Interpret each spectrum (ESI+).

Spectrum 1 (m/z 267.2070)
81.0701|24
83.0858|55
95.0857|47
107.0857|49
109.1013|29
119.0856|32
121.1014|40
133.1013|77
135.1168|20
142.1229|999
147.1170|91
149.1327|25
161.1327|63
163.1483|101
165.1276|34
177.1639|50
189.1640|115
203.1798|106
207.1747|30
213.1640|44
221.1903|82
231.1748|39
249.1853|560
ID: Ion formula C15H27N2O2+; adduct and structure open. This scan alone may not settle the call. It comes off at 9.1 min.
Fragment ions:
- 83.0858 = C6H11+
- 95.0857 = C7H11+
- 107.0857 = C8H11+
- 121.1014 = C9H13+
- 133.1013 = C10H13+
- 142.1229 = C8H16NO+
- 147.1170 = C11H15+
- 161.1327 = C12H17+
- 163.1483 = C12H19+
- 177.1639 = C13H21+
- 189.1640 = C14H21+

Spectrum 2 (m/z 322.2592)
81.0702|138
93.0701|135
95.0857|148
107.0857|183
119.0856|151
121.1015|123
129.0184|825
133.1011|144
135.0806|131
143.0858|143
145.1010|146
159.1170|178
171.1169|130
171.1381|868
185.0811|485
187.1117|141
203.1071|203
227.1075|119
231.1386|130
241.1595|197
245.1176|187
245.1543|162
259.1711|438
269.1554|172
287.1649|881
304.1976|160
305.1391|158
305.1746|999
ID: Ion formula C16H36NO5+; adduct and structure open. Some main peaks are unassigned, so the spectrum may be mixed. It comes off at 8.8 min.

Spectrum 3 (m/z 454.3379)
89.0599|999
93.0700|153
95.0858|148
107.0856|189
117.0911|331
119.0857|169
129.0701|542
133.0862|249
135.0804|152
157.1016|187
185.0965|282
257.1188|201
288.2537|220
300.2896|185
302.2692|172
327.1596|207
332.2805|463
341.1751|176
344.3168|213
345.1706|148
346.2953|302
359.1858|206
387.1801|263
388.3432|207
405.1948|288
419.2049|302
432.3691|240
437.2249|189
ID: Best ion formula, uncertain: C22H48NO8+. It comes off at 9.0 min.
Fragment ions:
- 89.0599 = C4H9O2+
- 93.0700 = C7H9+
- 95.0858 = C7H11+
- 107.0856 = C8H11+
- 117.0911 = C6H13O2+
- 119.0857 = C9H11+
- 129.0701 = C10H9+
- 133.0862 = C6H13O3+
- 135.0804 = C9H11O+
- 157.1016 = C12H13+
- 185.0965 = C13H13O+
- 288.2537 = C16H34NO3+
- 300.2896 = C18H38NO2+
- 302.2692 = C17H36NO3+
- 332.2805 = C18H38NO4+
- 344.3168 = C20H42NO3+
- 346.2953 = C19H40NO4+

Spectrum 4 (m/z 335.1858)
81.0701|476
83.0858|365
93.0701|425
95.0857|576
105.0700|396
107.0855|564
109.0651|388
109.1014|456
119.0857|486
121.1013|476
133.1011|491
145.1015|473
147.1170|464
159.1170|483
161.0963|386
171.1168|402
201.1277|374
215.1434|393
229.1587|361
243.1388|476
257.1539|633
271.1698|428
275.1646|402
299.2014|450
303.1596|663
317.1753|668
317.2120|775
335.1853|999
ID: Ion formula C19H27O5+; adduct and structure open. It comes off at 9.1 min.
Fragment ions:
- 81.0701 = C6H9+
- 83.0858 = C6H11+
- 93.0701 = C7H9+
- 95.0857 = C7H11+
- 105.0700 = C8H9+
- 107.0855 = C8H11+
- 109.0651 = C7H9O+
- 109.1014 = C8H13+
- 119.0857 = C9H11+
- 121.1013 = C9H13+
- 133.1011 = C10H13+
- 145.1015 = C11H13+
- 147.1170 = C11H15+
- 159.1170 = C12H15+
- 161.0963 = C11H13O+
- 171.1168 = C13H15+
- 201.1277 = C14H17O+
- 215.1434 = C15H19O+
- 229.1587 = C16H21O+
- 243.1388 = C16H19O2+
- 257.1539 = C17H21O2+
- 271.1698 = C18H23O2+
- 275.1646 = C17H23O3+
- 303.1596 = C18H23O4+
- 317.1753 = C19H25O4+
- 335.1853 = C19H27O5+ precursor

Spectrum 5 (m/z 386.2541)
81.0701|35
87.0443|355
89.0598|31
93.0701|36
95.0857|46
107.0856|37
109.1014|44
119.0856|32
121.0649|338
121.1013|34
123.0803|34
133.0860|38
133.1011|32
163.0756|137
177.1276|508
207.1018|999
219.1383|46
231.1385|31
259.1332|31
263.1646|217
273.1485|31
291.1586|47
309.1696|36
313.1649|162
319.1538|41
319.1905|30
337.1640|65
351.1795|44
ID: [M+NH4]+ of C20H32O6, probably Cc1cc(CCC(=O)OCCOCCOCCO)cc(C(C)(C)C)c1O. It comes off at 8.9 min.
Structure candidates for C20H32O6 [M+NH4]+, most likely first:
- Cc1cc(CCC(=O)OCCOCCOCCO)cc(C(C)(C)C)c1O 78%
- something else 22%
Fragment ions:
- 87.0443 = C4H7O2+
- 95.0857 = C7H11+
- 109.1014 = C8H13+
- 121.0649 = C8H9O+
- 163.0756 = C10H11O2+
- 177.1276 = C12H17O+ (*Cc1cc(C)c(O)c(C(C)(C)C)c1)
- 207.1018 = C12H15O3+
- 291.1586 = C17H23O4+
- 313.1649 = C16H25O6+ (*c1cc(CCC(=O)OCCOCCOCCO)cc(C)c1O)

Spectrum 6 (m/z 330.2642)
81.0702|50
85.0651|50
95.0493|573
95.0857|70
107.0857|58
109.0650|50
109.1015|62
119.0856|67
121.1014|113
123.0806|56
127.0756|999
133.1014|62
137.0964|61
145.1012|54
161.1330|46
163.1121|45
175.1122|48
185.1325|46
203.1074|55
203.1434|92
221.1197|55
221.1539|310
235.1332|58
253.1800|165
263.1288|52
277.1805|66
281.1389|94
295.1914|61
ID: Likely formula C18H32O4 ([M+NH4]+, ion C18H36NO4+). It comes off at 9.0 min.
Fragment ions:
- 81.0702 = C6H9+
- 85.0651 = C5H9O+
- 95.0493 = C6H7O+
- 95.0857 = C7H11+
- 107.0857 = C8H11+
- 109.0650 = C7H9O+
- 109.1015 = C8H13+
- 119.0856 = C9H11+
- 121.1014 = C9H13+
- 123.0806 = C8H11O+
- 127.0756 = C7H11O2+
- 133.1014 = C10H13+
- 137.0964 = C9H13O+
- 145.1012 = C11H13+
- 161.1330 = C12H17+
- 163.1121 = C11H15O+
- 175.1122 = C12H15O+
- 253.1800 = C15H25O3+

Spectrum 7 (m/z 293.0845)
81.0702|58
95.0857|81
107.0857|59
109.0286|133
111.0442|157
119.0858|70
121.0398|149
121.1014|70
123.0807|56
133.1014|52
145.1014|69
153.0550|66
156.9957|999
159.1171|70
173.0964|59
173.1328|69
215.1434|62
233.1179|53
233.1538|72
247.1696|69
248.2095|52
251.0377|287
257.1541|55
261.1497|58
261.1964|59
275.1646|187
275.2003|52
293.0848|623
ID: [M+H]+ of C15H16O4S; probably 4-((4-Isopropoxyphenyl)sulfonyl)phenol, CC(C)Oc1ccc(S(=O)(=O)c2ccc(O)cc2)cc1 or a near isomer. It comes off at 9.0 min.
Structure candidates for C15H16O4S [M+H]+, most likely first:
- 4-((4-Isopropoxyphenyl)sulfonyl)phenol, CC(C)Oc1ccc(S(=O)(=O)c2ccc(O)cc2)cc1 35%
- something else 65%
Fragment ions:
- 81.0702 = C6H9+
- 95.0857 = C7H11+
- 107.0857 = C8H11+
- 109.0286 = C6H5O2+
- 111.0442 = C6H7O2+
- 119.0858 = C9H11+
- 121.1014 = C9H13+
- 123.0807 = C8H11O+
- 133.1014 = C10H13+
- 145.1014 = C11H13+
- 153.0550 = C8H9O3+
- 156.9957 = C6H5O3S+
- 159.1171 = C12H15+
- 173.0964 = C12H13O+
- 173.1328 = C13H17+
- 233.1179 = C14H17O3+
- 251.0377 = C12H11O4S+
- 293.0848 = C15H17O4S+ precursor

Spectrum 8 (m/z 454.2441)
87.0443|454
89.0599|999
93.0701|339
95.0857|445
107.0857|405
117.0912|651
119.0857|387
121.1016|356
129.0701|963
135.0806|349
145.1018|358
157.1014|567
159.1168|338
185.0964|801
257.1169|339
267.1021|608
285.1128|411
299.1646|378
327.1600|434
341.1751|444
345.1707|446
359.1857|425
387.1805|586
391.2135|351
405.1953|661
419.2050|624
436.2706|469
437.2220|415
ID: Best ion formula, uncertain: C23H36NO8+. It comes off at 9.0 min.
Fragment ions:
- 87.0443 = C4H7O2+
- 89.0599 = C4H9O2+
- 93.0701 = C7H9+
- 95.0857 = C7H11+
- 107.0857 = C8H11+
- 117.0912 = C6H13O2+
- 119.0857 = C9H11+
- 121.1016 = C9H13+
- 129.0701 = C10H9+
- 135.0806 = C9H11O+
- 145.1018 = C11H13+
- 157.1014 = C12H13+
- 159.1168 = C12H15+
- 185.0964 = C13H13O+
- 327.1600 = C20H23O4+
- 341.1751 = C21H25O4+
- 345.1707 = C20H25O5+
- 359.1857 = C21H27O5+
- 387.1805 = C22H27O6+

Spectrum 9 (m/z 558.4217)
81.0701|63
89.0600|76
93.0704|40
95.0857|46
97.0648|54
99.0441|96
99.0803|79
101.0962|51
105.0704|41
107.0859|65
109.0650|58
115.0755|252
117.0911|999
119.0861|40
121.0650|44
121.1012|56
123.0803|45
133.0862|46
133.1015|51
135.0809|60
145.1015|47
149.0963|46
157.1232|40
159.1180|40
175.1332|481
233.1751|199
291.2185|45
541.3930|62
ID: [M+NH4]+ of C27H56O10, probably PPG (9), CC(O)COC(C)COC(C)COC(C)COC(C)COC(C)COC(C)COC(C)COC(C)CO. It comes off at 8.8 min.
Structure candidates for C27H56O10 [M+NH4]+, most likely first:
- PPG (9), CC(O)COC(C)COC(C)COC(C)COC(C)COC(C)COC(C)COC(C)COC(C)CO 80%
- something else 20%
Fragment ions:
- 81.0701 = C6H9+
- 89.0600 = C4H9O2+ (*COC(C)CO)
- 95.0857 = C7H11+
- 97.0648 = C6H9O+
- 99.0441 = C5H7O2+
- 99.0803 = C6H11O+
- 101.0962 = C6H13O+
- 105.0704 = C8H9+
- 107.0859 = C8H11+
- 109.0650 = C7H9O+
- 115.0755 = C6H11O2+
- 117.0911 = C6H13O2+
- 119.0861 = C9H11+
- 121.0650 = C8H9O+
- 121.1012 = C9H13+
- 123.0803 = C8H11O+
- 133.0862 = C6H13O3+
- 133.1015 = C10H13+
- 135.0809 = C9H11O+
- 145.1015 = C11H13+
- 149.0963 = C10H13O+
- 175.1332 = C9H19O3+
- 233.1751 = C12H25O4+

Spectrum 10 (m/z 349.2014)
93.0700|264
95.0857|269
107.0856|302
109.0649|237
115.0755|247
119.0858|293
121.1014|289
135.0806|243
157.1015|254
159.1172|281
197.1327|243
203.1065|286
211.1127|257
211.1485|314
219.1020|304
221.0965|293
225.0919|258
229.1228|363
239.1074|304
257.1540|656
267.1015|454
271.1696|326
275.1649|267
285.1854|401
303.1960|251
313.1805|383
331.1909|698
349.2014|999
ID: Likely formula C20H28O5 ([M+H]+, ion C20H29O5+). It comes off at 9.0 min.
Fragment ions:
- 93.0700 = C7H9+
- 95.0857 = C7H11+
- 107.0856 = C8H11+
- 109.0649 = C7H9O+
- 115.0755 = C6H11O2+
- 119.0858 = C9H11+
- 121.1014 = C9H13+
- 135.0806 = C9H11O+
- 157.1015 = C12H13+
- 159.1172 = C12H15+
- 197.1327 = C15H17+
- 203.1065 = C13H15O2+
- 211.1485 = C16H19+
- 219.1020 = C13H15O3+
- 229.1228 = C15H17O2+
- 257.1540 = C17H21O2+
- 271.1696 = C18H23O2+
- 275.1649 = C17H23O3+
- 285.1854 = C19H25O2+
- 303.1960 = C19H27O3+
- 313.1805 = C20H25O3+
- 331.1909 = C20H27O4+
- 349.2014 = C20H29O5+ precursor

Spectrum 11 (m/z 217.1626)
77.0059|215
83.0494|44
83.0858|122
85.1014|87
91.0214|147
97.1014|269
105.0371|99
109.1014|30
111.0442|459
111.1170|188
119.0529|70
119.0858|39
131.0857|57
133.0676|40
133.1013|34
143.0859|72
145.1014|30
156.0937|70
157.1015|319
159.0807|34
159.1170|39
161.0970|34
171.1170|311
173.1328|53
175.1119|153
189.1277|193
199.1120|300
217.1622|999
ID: Best ion formula, uncertain: C12H25OS+. It comes off at 9.1 min.

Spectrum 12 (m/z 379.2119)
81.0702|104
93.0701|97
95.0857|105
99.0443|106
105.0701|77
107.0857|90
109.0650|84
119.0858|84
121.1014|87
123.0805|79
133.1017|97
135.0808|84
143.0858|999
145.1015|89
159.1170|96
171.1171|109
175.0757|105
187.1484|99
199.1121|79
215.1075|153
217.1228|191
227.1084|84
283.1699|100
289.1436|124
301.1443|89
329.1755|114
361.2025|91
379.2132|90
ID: Likely formula C21H30O6 ([M+H]+, ion C21H31O6+). This scan alone may not settle the call. It comes off at 9.0 min.
Structure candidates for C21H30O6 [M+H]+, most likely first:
- COC1C(=O)C2C3(C)C(CC4C(C)CC(=O)C(O)C42C)OC(=O)CC3C1C 9%
- COC1CC(C)C2CC3OC(=O)CC4C(C)C(O)C(=O)C(C2(C)C1=O)C34C (in silico) 4%
- something else 87%
Fragment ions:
- 81.0702 = C6H9+
- 93.0701 = C7H9+
- 95.0857 = C7H11+
- 99.0443 = C5H7O2+
- 105.0701 = C8H9+
- 107.0857 = C8H11+
- 109.0650 = C7H9O+
- 119.0858 = C9H11+
- 121.1014 = C9H13+
- 123.0805 = C8H11O+
- 133.1017 = C10H13+
- 135.0808 = C9H11O+
- 143.0858 = C11H11+
- 145.1015 = C11H13+
- 159.1170 = C12H15+
- 171.1171 = C13H15+
- 175.0757 = C11H11O2+
- 187.1484 = C14H19+
- 199.1121 = C14H15O+
- 215.1075 = C14H15O2+
- 217.1228 = C14H17O2+
- 283.1699 = C19H23O2+
- 289.1436 = C17H21O4+
- 301.1443 = C18H21O4+
- 329.1755 = C20H25O4+
- 379.2132 = C21H31O6+ precursor

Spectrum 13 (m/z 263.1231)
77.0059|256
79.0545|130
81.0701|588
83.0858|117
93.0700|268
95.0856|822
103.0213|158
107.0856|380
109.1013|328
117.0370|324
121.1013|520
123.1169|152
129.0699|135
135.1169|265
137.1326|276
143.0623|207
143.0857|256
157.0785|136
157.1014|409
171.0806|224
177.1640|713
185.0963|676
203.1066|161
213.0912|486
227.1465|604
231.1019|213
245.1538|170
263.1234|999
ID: Best ion formula, uncertain: C13H24ClOS+. It comes off at 8.9 min.
Fragment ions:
- 77.0059 = C2H5OS+
- 79.0545 = C6H7+
- 81.0701 = C6H9+
- 83.0858 = C6H11+
- 93.0700 = C7H9+
- 95.0856 = C7H11+
- 103.0213 = C4H7OS+
- 107.0856 = C8H11+
- 109.1013 = C8H13+
- 117.0370 = C5H9OS+
- 121.1013 = C9H13+
- 123.1169 = C9H15+
- 135.1169 = C10H15+
- 137.1326 = C10H17+
- 143.0623 = C8H12Cl+
- 157.0785 = C9H14Cl+
- 177.1640 = C13H21+
- 227.1465 = C13H23OS+
- 263.1234 = C13H24ClOS+ precursor

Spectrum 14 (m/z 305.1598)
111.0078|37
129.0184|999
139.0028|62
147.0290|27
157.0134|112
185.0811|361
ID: Tentatively 1,3-Dibutyl citrate, CCCCOC(=O)CC(O)(CC(=O)OCCCC)C(=O)O or a related isomer (C14H24O7, [M+H]+). It comes off at 8.7 min.
Fragment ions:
- 129.0184 = C5H5O4+
- 157.0134 = C6H5O5+
- 185.0811 = C9H13O4+

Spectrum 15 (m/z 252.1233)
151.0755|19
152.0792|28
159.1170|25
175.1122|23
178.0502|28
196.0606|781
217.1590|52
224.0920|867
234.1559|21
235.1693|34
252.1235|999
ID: [M+H]+ of C13H17NO4, probably CCOC(=O)c1cc(C(=O)OCC)c(C)nc1C. It comes off at 9.1 min.
Structure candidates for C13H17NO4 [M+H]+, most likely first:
- CCOC(=O)c1cc(C(=O)OCC)c(C)nc1C 72%
- diethyl 2-ethylpyridine-3,5-dicarboxylate, CCOC(=O)c1cnc(CC)c(C(=O)OCC)c1 8%
- something else 20%
Fragment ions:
- 196.0606 = C9H10NO4+
- 224.0920 = C11H14NO4+
- 252.1235 = C13H18NO4+ precursor

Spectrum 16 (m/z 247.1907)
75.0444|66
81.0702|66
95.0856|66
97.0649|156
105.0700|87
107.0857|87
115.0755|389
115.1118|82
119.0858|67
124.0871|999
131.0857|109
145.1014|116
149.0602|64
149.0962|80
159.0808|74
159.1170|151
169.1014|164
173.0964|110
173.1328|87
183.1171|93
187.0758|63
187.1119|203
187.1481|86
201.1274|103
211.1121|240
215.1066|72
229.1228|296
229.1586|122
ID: Ion formula C13H27O4+; adduct and structure open. Another ion of the same compound would help confirm this. It comes off at 8.8 min.

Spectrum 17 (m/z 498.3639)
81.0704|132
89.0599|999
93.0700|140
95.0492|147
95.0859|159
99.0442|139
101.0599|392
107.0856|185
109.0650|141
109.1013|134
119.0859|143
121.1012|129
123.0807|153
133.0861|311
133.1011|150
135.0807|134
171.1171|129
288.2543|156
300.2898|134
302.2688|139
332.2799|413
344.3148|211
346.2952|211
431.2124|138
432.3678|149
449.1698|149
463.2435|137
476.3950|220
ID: Best ion formula, uncertain: C24H52NO9+. The call may need more than this one scan. It comes off at 9.0 min.
Fragment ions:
- 81.0704 = C6H9+
- 89.0599 = C4H9O2+
- 93.0700 = C7H9+
- 95.0492 = C6H7O+
- 95.0859 = C7H11+
- 99.0442 = C5H7O2+
- 101.0599 = C5H9O2+
- 107.0856 = C8H11+
- 109.0650 = C7H9O+
- 109.1013 = C8H13+
- 119.0859 = C9H11+
- 121.1012 = C9H13+
- 123.0807 = C8H11O+
- 133.0861 = C6H13O3+
- 133.1011 = C10H13+
- 135.0807 = C9H11O+
- 171.1171 = C13H15+
- 288.2543 = C16H34NO3+
- 300.2898 = C18H38NO2+
- 302.2688 = C17H36NO3+
- 332.2799 = C18H38NO4+
- 346.2952 = C19H40NO4+

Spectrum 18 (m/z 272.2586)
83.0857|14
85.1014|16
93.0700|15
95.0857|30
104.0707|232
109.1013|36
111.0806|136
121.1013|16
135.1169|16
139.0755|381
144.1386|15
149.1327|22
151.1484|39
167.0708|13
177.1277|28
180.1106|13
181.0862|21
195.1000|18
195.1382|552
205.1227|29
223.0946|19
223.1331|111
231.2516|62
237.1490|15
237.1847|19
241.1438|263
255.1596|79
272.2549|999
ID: By mass alone: 104.0707 C4H10NO2+. It comes off at 9.2 min.

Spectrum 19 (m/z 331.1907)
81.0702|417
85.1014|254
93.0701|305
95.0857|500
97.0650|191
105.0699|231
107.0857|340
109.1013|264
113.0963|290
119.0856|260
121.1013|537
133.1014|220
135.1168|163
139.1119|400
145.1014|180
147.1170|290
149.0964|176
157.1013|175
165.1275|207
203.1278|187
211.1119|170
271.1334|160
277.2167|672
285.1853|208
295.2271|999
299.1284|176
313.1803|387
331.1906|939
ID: Ion formula C20H27O4+; adduct and structure open. It comes off at 9.1 min.
Fragment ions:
- 81.0702 = C6H9+
- 85.1014 = C6H13+
- 93.0701 = C7H9+
- 95.0857 = C7H11+
- 97.0650 = C6H9O+
- 105.0699 = C8H9+
- 107.0857 = C8H11+
- 109.1013 = C8H13+
- 113.0963 = C7H13O+
- 119.0856 = C9H11+
- 121.1013 = C9H13+
- 133.1014 = C10H13+
- 135.1168 = C10H15+
- 139.1119 = C9H15O+
- 145.1014 = C11H13+
- 147.1170 = C11H15+
- 149.0964 = C10H13O+
- 157.1013 = C12H13+
- 165.1275 = C11H17O+
- 203.1278 = C10H19O4+
- 211.1119 = C15H15O+
- 271.1334 = C17H19O3+
- 285.1853 = C19H25O2+
- 313.1803 = C20H25O3+
- 331.1906 = C20H27O4+ precursor

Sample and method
Source given for the study: environmental samples
MS platform: Q Exactive
Study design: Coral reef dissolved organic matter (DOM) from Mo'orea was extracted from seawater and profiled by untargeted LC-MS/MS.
Material: seawater DOM (PPL extract)
Method: Q Exactive LC-MS/MS, PPL extract
Setting: coral reef, Mo'orea
Study: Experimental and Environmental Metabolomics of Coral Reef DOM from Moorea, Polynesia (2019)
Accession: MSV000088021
